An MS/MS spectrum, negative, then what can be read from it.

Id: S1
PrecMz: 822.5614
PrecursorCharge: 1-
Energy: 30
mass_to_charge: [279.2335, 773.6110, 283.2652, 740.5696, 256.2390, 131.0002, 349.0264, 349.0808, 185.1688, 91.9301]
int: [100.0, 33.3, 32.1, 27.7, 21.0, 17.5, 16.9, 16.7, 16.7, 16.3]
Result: Tentative composition C44H82NNaO9P-. This ion alone may not settle the call. Elutes at 15.3 min.

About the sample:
Mass spectrometer: Thermo Orbitrap ID-X Tribrid
Run type: pooled QC
Method: negative mode lipidomics, C18
Sample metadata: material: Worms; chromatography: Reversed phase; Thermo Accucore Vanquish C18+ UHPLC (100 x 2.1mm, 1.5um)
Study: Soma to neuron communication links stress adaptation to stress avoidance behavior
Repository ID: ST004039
